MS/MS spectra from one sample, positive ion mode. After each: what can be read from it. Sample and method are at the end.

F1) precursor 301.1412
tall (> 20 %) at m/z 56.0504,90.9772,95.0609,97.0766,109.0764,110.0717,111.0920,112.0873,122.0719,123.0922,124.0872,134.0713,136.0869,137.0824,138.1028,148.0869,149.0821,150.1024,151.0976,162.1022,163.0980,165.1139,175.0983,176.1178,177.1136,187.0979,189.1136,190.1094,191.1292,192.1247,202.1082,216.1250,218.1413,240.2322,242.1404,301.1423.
By mass alone: 136.0869 C7H10N3+, 112.0873 C5H10N3+, 109.0764 C6H9N2+. Eluted at 12.0 min.

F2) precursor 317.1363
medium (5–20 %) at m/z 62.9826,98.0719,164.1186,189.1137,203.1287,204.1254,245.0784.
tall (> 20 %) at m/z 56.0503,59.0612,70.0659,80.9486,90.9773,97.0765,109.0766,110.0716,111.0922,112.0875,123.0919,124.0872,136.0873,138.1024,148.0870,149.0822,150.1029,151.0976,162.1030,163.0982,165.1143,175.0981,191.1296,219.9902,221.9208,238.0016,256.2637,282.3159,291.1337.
By mass alone: 138.1024 C7H12N3+, 112.0875 C5H10N3+, 97.0765 C5H9N2+. Eluted at 12.2 min.

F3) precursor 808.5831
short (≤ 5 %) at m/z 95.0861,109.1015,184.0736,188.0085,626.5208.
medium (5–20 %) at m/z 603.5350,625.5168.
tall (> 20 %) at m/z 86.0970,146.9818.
Likely formula C44H84NO8P ([M+Na]+, ion C44H84NNaO8P+). Likely class: Glycerophospholipids. Confidence 0.82. Eluted at 12.3 min.

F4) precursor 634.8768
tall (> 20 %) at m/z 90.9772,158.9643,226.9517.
Reads as inorganic or metal-containing ion. Confidence 0.80. Eluted at 12.0 min.

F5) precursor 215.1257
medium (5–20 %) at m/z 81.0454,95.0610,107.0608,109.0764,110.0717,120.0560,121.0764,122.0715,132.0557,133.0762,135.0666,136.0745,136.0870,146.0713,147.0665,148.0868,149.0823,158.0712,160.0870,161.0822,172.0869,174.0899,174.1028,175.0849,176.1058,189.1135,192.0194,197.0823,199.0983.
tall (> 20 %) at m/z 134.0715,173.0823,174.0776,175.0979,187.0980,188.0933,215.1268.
By mass alone: 148.0868 C8H10N3+, 134.0715 C7H8N3+, 122.0715 C6H8N3+. Eluted at 12.1 min.

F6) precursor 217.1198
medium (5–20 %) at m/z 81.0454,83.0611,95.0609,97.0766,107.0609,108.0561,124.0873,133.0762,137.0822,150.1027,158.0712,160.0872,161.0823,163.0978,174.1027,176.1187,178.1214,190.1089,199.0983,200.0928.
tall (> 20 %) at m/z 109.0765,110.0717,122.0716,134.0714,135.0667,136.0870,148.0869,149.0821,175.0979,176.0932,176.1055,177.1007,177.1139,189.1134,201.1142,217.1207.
Ion formula probably C10H13N6+. This scan alone may not settle the call. Confidence 0.83. Eluted at 12.1 min.

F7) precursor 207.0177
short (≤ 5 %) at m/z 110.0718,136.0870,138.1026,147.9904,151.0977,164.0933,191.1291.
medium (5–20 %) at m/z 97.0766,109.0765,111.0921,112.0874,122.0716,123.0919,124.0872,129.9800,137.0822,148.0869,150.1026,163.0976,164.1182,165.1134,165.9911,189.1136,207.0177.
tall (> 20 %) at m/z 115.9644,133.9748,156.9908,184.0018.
Unassigned. Eluted at 12.0 min.

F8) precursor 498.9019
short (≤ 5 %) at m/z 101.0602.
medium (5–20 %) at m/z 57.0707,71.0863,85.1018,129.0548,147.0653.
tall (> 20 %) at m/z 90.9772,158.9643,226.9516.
Likely salt cluster ion: C7H3O10F6Na6+. Confidence 0.96. Eluted at 11.9 min.

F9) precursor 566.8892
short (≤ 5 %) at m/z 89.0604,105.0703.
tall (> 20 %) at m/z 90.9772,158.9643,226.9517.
Reads as inorganic or metal-containing ion. Confidence 0.80. Eluted at 12.3 min.

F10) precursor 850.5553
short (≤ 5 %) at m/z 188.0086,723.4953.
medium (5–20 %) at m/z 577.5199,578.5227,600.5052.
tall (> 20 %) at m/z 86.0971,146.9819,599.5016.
Ion formula probably C47H81NO10P+. The call may need more than this one scan. Much of the strong signal is not assigned to this ion. Eluted at 12.2 min.

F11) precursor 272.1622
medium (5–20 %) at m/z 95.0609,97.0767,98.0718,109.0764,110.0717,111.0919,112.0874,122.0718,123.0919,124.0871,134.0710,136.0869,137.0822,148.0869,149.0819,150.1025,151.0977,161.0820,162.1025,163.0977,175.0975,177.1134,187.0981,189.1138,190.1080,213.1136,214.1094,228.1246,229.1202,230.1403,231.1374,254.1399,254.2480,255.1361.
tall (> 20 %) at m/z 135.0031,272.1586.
Ion formula probably C13H18N7+. Another ion of the same compound would help confirm this. Confidence 0.77. Eluted at 12.2 min.

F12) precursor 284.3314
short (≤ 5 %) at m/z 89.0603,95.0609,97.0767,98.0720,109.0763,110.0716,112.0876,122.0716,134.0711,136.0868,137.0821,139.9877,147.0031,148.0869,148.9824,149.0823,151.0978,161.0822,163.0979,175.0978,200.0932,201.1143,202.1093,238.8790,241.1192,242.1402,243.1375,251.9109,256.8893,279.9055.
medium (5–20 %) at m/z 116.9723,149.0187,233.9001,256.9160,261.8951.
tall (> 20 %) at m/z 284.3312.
No annotation. Eluted at 12.1 min.

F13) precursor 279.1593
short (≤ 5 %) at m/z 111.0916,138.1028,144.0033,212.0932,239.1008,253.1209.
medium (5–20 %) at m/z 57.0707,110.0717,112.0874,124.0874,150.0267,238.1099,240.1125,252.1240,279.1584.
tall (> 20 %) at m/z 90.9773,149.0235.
[M+H]+ of C16H22O4; a weak lead is Diisobutyl phthalate, CC(C)COC(=O)c1ccccc1C(=O)OCC(C)C or something close to it. Likely class: Benzene and substituted derivatives. Confidence 0.56. Eluted at 12.3 min.
Ranked candidates for C16H22O4 [M+H]+: Diisobutyl phthalate, CC(C)COC(=O)c1ccccc1C(=O)OCC(C)C 0.07; Octyl hydrogen phthalate, CCCCCCCCOC(=O)c1ccccc1C(=O)O 0.05; CC(C)COC(=O)c1ccccc1C(=O)OC(C)(C)C 0.03; Dibutyl phthalate, CCCCOC(=O)c1ccccc1C(=O)OCCCC 0.03; other 0.82

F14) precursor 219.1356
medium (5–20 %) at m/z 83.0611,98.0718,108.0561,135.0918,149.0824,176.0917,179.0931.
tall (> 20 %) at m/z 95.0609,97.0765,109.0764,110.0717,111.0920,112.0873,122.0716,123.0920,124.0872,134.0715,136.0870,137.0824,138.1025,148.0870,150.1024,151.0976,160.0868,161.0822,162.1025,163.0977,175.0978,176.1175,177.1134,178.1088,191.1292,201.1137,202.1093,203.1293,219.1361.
Ion formula probably C10H15N6+. Another ion of the same compound would help confirm this. Confidence 0.85. Eluted at 12.1 min.

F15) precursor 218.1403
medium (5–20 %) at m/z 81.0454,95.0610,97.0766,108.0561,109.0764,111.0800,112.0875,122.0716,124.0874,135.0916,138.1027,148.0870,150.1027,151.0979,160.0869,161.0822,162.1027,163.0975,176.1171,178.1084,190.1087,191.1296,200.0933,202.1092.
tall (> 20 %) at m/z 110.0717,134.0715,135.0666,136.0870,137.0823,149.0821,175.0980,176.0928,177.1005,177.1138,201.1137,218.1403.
Ion formula probably C11H16N5+. The call may need more than this one scan. Confidence 0.66. Eluted at 12.1 min.

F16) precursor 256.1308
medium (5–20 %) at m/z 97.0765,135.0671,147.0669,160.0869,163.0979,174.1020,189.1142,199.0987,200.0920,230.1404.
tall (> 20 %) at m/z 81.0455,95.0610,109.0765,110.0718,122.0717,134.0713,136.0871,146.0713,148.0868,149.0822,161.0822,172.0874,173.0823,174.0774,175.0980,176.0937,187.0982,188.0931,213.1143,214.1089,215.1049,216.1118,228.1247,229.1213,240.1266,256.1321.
Neutral losses: HCN to 229.1213. By mass alone: 148.0868 C8H10N3+, 134.0713 C7H8N3+, 122.0717 C6H8N3+. Eluted at 12.0 min.

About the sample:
Source: Mus musculus
Instrument: Q Exactive Plus
Study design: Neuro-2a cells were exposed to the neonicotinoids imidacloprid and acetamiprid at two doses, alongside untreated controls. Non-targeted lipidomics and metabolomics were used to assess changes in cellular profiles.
Sample: strain: Neuro-2a; treatment: acetamiprid; material: cells
Dataset: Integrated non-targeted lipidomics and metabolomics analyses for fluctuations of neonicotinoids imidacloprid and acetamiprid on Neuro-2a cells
